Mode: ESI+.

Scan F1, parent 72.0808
53.0389:2 55.0545:60[C4H7+ (NH3 lost)] 56.0497:2 57.0576:20 72.0808:100[precursor]
-> Composition C4H10N+; not identified further. (p = 1.00). Eluted at 2.7 min.

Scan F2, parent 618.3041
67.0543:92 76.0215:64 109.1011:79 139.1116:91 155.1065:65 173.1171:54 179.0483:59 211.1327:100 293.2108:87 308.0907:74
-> Low-mass fragments fit 173.1171 C9H17O3+, 155.1065 C9H15O2+, 139.1116 C9H15O+, 109.1011 C8H13+, 67.0543 C5H7+. Candidate ion formulas, none certain: C28H48N3O10S+ (100% of fragment height). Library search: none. Eluted at 2.7 min.

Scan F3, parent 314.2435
60.0810:7[C3H10N+] 69.0699:8[C5H9+] 70.0653:8[C4H8N+] 72.0808:11[C4H10N+] 81.0699:6[C6H9+] 85.0284:100[C4H5O2+] 86.0964:55[C5H12N+] 132.1020:43[C6H14NO2+] 151.1113:6[C10H15O+] 255.1591:10
-> Best ion formula, uncertain: C16H32N3O3+. This ion alone may not settle the call. (p = 0.65). Eluted at 2.7 min.

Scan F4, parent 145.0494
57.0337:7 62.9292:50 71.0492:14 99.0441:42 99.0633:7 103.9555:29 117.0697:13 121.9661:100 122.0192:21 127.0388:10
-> Composition C6H9O4+; not identified further. Some main peaks are unassigned, so the spectrum may be mixed. Eluted at 2.7 min.

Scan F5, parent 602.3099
58.9952:25[C2H3S+] 76.0215:100[C2H6NS+] 116.0164:28[C4H6NOS+] 162.0219:50[C5H8NO3S+] 179.0484:84 277.2162:28[C18H29O2+] 308.0907:21 370.2407:22[C20H36NO3S+] 455.2570:29[C23H39N2O5S+] 473.2678:22[C23H41N2O6S+]
-> Likely formula C28H47N3O9S ([M+H]+, ion C28H48N3O9S+). Class: Carboxylic acids and derivatives. (p = 0.82). Eluted at 2.7 min.

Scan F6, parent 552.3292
60.0811:15[C3H10N+] 71.0730:6 84.0808:5[C5H10N+] 86.0964:56[C5H12N+] 98.9841:5[H4O4P+] 104.1070:88[C5H14NO+] 124.9998:31[C2H6O4P+] 184.0734:100[C5H15NO4P+] 534.3193:11[C26H49NO8P+ (H2O lost)] 552.3301:12[precursor]
-> A weak lead: LPC 18:2;O2, C26H50NO9P, [M+H]+. (p = 0.89). Eluted at 2.8 min.

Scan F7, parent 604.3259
58.9952:27[C2H3S+] 67.0543:18[C5H7+] 76.0215:100[C2H6NS+] 81.0698:20[C6H9+] 116.0164:32[C4H6NOS+] 162.0218:48[C5H8NO3S+] 179.0483:87 372.2563:24[C20H38NO3S+] 457.2727:31[C23H41N2O5S+] 475.2832:18[C23H43N2O6S+]
-> Likely formula C28H49N3O9S ([M+H]+, ion C28H50N3O9S+). Class: Carboxylic acids and derivatives. (p = 0.80). Eluted at 2.8 min.

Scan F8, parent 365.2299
67.0544:7[C5H7+] 71.0856:8[C5H11+] 79.0543:11[C6H7+] 81.0699:8[C6H9+] 91.0542:8[C7H7+] 93.0698:8[C7H9+] 95.0490:6[C6H7O+] 107.0492:6[C7H7O+] 121.0647:11[C8H9O+] 365.2297:100[precursor]
-> Best ion formula, uncertain: C19H34NaO5+. This ion alone may not settle the call. (p = 0.53). Eluted at 2.8 min.

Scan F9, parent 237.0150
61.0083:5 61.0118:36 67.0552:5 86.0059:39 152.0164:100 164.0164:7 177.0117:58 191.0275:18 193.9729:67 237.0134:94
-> Candidate ion formulas, none certain: C10H9N2OS2+ (69% of fragment height). If right, neutral C10H8N2OS2, [M+H]+. Under C10H9N2OS2+: fragments: 191.0275 C9H7N2OS+, 177.0117 C8H5N2OS+, 164.0164 C8H6NOS+, 152.0164 C7H6NOS+, 86.0059 C3H4NS+. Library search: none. Eluted at 2.8 min.

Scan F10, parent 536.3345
60.0810:16[C3H10N+] 67.0544:4 71.0730:5 86.0964:54[C5H12N+] 98.9841:4 104.1070:77[C5H14NO+] 124.9998:27[C2H6O4P+] 184.0734:100[C5H15NO4P+] 518.3243:27[C26H49NO7P+ (H2O lost)] 536.3339:5[precursor]
-> Likely formula C26H50NO8P ([M+H]+, ion C26H51NO8P+). Class: Glycerophospholipids. (p = 0.97). Eluted at 2.9 min.

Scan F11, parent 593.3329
120.0807:5[C8H10N+] 124.0757:21[C7H10NO+] 136.0757:5[C8H10NO+] 138.0912:7[C8H12NO+] 164.0705:5[C9H10NO2+] 180.1019:100[C10H14NO2+] 303.1701:50[C17H23N2O3+] 343.1648:6[C19H23N2O4+] 344.1727:7 468.2487:7[C26H34N3O5+]
-> [M+H]+ of C33H44N4O6, probably Urobilinogen, CCC1=C(C)C(Cc2[nH]c(Cc3[nH]c(CC4NC(=O)C(C)=C4CC)c(C)c3CCC(=O)O)c(CCC(=O)O)c2C)NC1=O. Class: Tetrapyrroles and derivatives. (p = 0.71). Eluted at 2.9 min.
Structure candidates for C33H44N4O6 [M+H]+, most likely first: Urobilinogen, CCC1=C(C)C(Cc2[nH]c(Cc3[nH]c(CC4NC(=O)C(C)=C4CC)c(C)c3CCC(=O)O)c(CCC(=O)O)c2C)NC1=O: 71% | CCC1=C(C)C(Cc2[nH]c(Cc3[nH]c(CC4NC(=O)C(CC)=C4C)c(C)c3CCC(=O)O)c(CCC(=O)O)c2C)NC1=O: 6% | other: 23%

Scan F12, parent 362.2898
67.0543:100[C5H7+] 71.0492:57[C4H7O+] 81.0699:61[C6H9+] 97.1012:31[C7H13+] 109.1011:84[C8H13+] 155.1065:67[C9H15O2+] 155.1428:36[C10H19O+] 173.1172:73[C9H17O3+] 187.1328:62[C10H19O3+] 277.2161:50[C18H29O2+ (CH11NO3 lost)]
-> Likely formula C19H36O5 ([M+NH4]+, ion C19H40NO5+). Class: Fatty Acyls. (p = 0.98). Eluted at 2.9 min.

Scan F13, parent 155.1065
55.0546:17[C4H7+] 67.0544:100[C5H7+ (C4H8O2 lost)] 71.0492:14[C4H7O+ (C5H8O lost)] 72.9372:52 81.0699:21[C6H9+ (C3H6O2 lost)] 90.9477:14 95.0855:14[C7H11+ (C2H4O2 lost)] 109.1012:33[C8H13+ (CH2O2 lost)] 113.9637:67 131.9743:9
-> Likely formula C9H14O2 ([M+H]+, ion C9H15O2+). (p = 0.90). Eluted at 2.9 min.

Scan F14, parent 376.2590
57.0702:34[C4H9+] 125.0709:4[C6H9N2O+] 126.0549:4[C6H8NO2+] 209.1284:10[C11H17N2O2+] 218.1287:4[C12H16N3O+] 275.1753:7[C16H23N2O2+] 292.2018:8[C16H26N3O2+ (C5H8O lost)] 293.1859:7[C16H25N2O3+ (C5H9N lost)] 302.1860:16[C17H24N3O2+ (C4H10O lost)] 376.2590:100[precursor]
-> [M+H]+ of C21H33N3O3, probably CC(C)(C)C(=O)Nc1cc(NC(=O)C(C)(C)C)cc(NC(=O)C(C)(C)C)c1. Class: Benzene and substituted derivatives. (p = 0.75). Eluted at 2.9 min.
Structure candidates for C21H33N3O3 [M+H]+, most likely first: CC(C)(C)C(=O)Nc1cc(NC(=O)C(C)(C)C)cc(NC(=O)C(C)(C)C)c1: 75% | other: 25%

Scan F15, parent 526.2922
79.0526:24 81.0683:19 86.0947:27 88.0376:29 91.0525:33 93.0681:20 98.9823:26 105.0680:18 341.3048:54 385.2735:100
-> Composition C27H45NO7P+; not identified further. Eluted at 3.0 min.

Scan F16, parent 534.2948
56.0498:1 60.0810:6[C3H10N+] 71.0729:4 86.0964:28[C5H12N+] 104.1069:100[C5H14NO+] 124.9998:4 184.0733:14 475.2220:22[C21H41KO7P+ (C3H9N lost)] 534.2923:13[precursor]
-> Likely the lipid LPC 16:0 (C24H50NO7P, [M+K]+). (p = 0.82). Eluted at 3.0 min.

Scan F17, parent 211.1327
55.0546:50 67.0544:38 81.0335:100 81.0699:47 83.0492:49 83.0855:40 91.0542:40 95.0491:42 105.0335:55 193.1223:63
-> Mass differences fit H2O to 193.1223. Low-mass fragments fit 95.0491 C6H7O+, 91.0542 C7H7+, 83.0855 C6H11+, 83.0492 C5H7O+, 81.0699 C6H9+, 81.0335 C5H5O+, 67.0544 C5H7+, 55.0546 C4H7+. Formula: undetermined. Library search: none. Eluted at 3.0 min.

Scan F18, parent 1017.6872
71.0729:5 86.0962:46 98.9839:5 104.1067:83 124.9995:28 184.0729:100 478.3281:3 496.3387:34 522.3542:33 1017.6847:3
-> Low-mass fragments fit 104.1067 C5H14NO+, 86.0962 C5H12N+. Formula: undetermined. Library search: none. Eluted at 3.1 min.

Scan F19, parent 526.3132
57.0701:32[C4H9+] 86.0964:57[C5H12N+] 88.0392:73[C3H6NO2+] 98.9841:41[H4O4P+] 104.1069:62[C5H14NO+] 106.0498:33[C3H8NO3+] 124.9998:36[C2H6O4P+] 184.0732:100[C5H15NO4P+] 185.0768:41 341.3046:97[C21H41O3+]
-> A weak lead: LPS 18:0, C24H48NO9P, [M+H]+. (p = 0.54). Eluted at 3.1 min.

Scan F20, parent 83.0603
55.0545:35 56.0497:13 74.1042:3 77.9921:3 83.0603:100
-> Likely formula C4H6N2 ([M+H]+, ion C4H7N2+). Eluted at 3.1 min.

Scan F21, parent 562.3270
60.0811:5[C3H10N+] 71.0492:10[C4H7O+] 71.0730:4 86.0964:24[C5H12N+] 104.1069:100[C5H14NO+] 173.0808:11[C8H13O4+] 184.0735:7 390.2773:3 503.2531:22[C23H45KO7P+ (C3H9N lost)] 562.3242:14[precursor]
-> A weak lead: LPC 18:0, C26H54NO7P, [M+K]+. This ion alone may not settle the call. (p = 0.55). Eluted at 3.1 min.

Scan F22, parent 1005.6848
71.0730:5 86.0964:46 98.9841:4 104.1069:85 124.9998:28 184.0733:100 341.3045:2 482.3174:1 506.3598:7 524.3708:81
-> Low-mass fragments fit 104.1069 C5H14NO+, 86.0964 C5H12N+. Formula: undetermined. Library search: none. Eluted at 3.1 min.

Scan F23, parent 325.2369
55.0546:12[C4H7+] 67.0544:11[C5H7+] 71.0856:14[C5H11+] 79.0543:7[C6H7+] 81.0699:12[C6H9+] 97.1012:9[C7H13+] 125.0961:8[C8H13O+] 275.2007:8[C18H27O2+ (CH6O2 lost)] 293.2111:100[C18H29O3+ (CH4O lost)] 307.2271:10[C19H31O3+ (H2O lost)]
-> A weak lead: FA 18:3;O2 methyl ester, C19H32O4, [M+H]+. (p = 0.63). Eluted at 3.1 min.

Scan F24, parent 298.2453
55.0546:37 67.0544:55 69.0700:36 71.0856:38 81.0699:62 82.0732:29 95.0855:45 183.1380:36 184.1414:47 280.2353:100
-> Composition C18H33O3+; not identified further. What was isolated is the M+1 isotope of that ion. (p = 0.98). Eluted at 3.1 min.

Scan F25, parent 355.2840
55.0545:30[C4H7+] 67.0543:80[C5H7+] 69.0700:36[C5H9+] 81.0699:100[C6H9+] 93.0699:28[C7H9+] 95.0855:83[C7H11+] 109.1012:44[C8H13+] 245.2263:48[C18H29+] 263.2369:54[C18H31O+ (C3H8O3 lost)] 337.2737:36[C21H37O3+ (H2O lost)]
-> Likely formula C21H38O4 ([M+H]+, ion C21H39O4+). (p = 0.97). Eluted at 3.2 min.

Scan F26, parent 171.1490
55.0546:42[C4H7+] 69.0700:15[C5H9+] 72.0444:96[C3H6NO+ (C6H13N lost)] 72.0807:8[C4H10N+ (C5H9NO lost)] 83.0855:33[C6H11+ (C3H8N2O lost)] 84.0444:98[C4H6NO+ (C5H13N lost)] 89.0709:90[C3H9N2O+ (C6H10 lost)] 97.1012:13[C7H13+ (C2H6N2O lost)] 130.0499:72 171.1491:100[precursor]
-> Likely formula C9H18N2O ([M+H]+, ion C9H19N2O+). (p = 0.90). Eluted at 3.2 min.
Structure candidates for C9H18N2O [M+H]+, most likely first: 3-Cyclohexyl-1,1-dimethylurea, CN(C)C(=O)NC1CCCCC1: 14% | other: 86%

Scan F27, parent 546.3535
60.0810:10[C3H10N+] 71.0730:5 86.0964:39[C5H12N+] 104.1070:100[C5H14NO+] 124.9998:13[C2H6O4P+] 146.9817:9 184.0734:47[C5H15NO4P+] 341.3048:5[C21H41O3+] 487.2793:26 546.3535:23[precursor]
-> A weak lead: LPC 20:3, C28H52NO7P, [M+H]+. (p = 0.61). Eluted at 3.2 min.

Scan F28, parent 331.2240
57.0702:14[C4H9+] 67.0544:4[C5H7+] 71.0856:9[C5H11+] 81.0699:6[C6H9+] 83.0855:4[C6H11+] 85.1012:5[C6H13+] 95.0855:8[C7H11+] 109.1012:4[C8H13+] 313.2737:12 331.2242:100[precursor]
-> Best ion formula, uncertain: C19H32NaO3+. (p = 0.64). Eluted at 3.2 min.

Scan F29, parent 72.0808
53.0389:2 55.0182:2 55.0546:49[C4H7+ (NH3 lost)] 56.0498:3[C3H6N+ (CH4 lost)] 57.0576:14 70.0652:1 72.0808:100[precursor]
-> Composition C4H10N+; not identified further. (p = 1.00). Eluted at 3.3 min.

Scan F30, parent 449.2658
55.0546:12[C4H7+] 67.0544:28[C5H7+] 69.0700:11[C5H9+] 81.0699:30[C6H9+] 95.0856:22[C7H11+] 109.1012:10[C8H13+] 112.9998:96[CH6O4P+] 169.0260:100[C4H10O5P+] 263.2370:9[C18H31O+] 337.2737:44[C21H37O3+]
-> [M+H]+ of C22H41O7P; a weak lead is CCCCCC=CCC=CCCCCCCCC(=O)OCC(O)COP(=O)(O)OC or something close to it. Class: Glycerophospholipids. (p = 0.53). Eluted at 3.3 min.
Structure candidates for C22H41O7P [M+H]+, most likely first: CCCCCC=CCC=CCCCCCCCC(=O)OCC(O)COP(=O)(O)OC: 53% | CCCCCC=CCC=CCCCCCCCC(=O)OC(CO)COP(=O)(O)OC (in silico): 4% | other: 43%

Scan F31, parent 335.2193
55.0546:8[C4H7+] 67.0544:11[C5H7+] 79.0543:10[C6H7+] 81.0699:15[C6H9+] 91.0542:13[C7H7+] 93.0699:12[C7H9+] 95.0855:10[C7H11+] 105.0699:9[C8H9+] 205.1588:7[C14H21O+] 335.2195:100[precursor]
-> Best ion formula, uncertain: C18H32NaO4+. This spectrum alone may not be enough to confirm it. (p = 0.53). Eluted at 3.3 min.

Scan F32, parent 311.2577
55.0546:60[C4H7+] 67.0543:88[C5H7+] 69.0700:59[C5H9+] 71.0856:57[C5H11+] 81.0699:100[C6H9+] 93.0699:54[C7H9+] 95.0855:80[C7H11+] 156.0767:51 279.2318:92[C18H31O2+ (CH4O lost)] 293.2108:97
-> A weak lead: FA 18:2;O methyl ester, C19H34O3, [M+H]+. (p = 0.63). Eluted at 3.4 min.

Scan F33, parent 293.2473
55.0546:10[C4H7+] 67.0544:89[C5H7+] 79.0543:13[C6H7+] 81.0699:100[C6H9+] 93.0699:13[C7H9+] 95.0855:80[C7H11+] 109.1012:41[C8H13+] 123.1168:25[C9H15+] 137.1325:10[C10H17+] 293.2467:34[precursor]
-> A weak lead: FA 18:3 methyl ester, C19H32O2, [M+H]+. (p = 0.59). Eluted at 3.4 min.

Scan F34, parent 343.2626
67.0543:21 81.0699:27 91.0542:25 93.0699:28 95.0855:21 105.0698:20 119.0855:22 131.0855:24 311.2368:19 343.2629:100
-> Mass differences fit CH4O to 311.2368. Low-mass fragments fit 131.0855 C10H11+, 119.0855 C9H11+, 105.0698 C8H9+, 95.0855 C7H11+, 93.0699 C7H9+, 91.0542 C7H7+, 81.0699 C6H9+, 67.0543 C5H7+. Formula: undetermined. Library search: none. Eluted at 3.5 min.

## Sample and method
Species: Mus musculus
Acquired on: Q Exactive
Health: healthy
Time: 89 days post infection
Treatment: uninfected control
Method: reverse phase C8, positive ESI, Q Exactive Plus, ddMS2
Material: large intestine tissue
Setting: 2.5 cm from anus
Study: Mice GIMap Large-Intestine Positive
Accession: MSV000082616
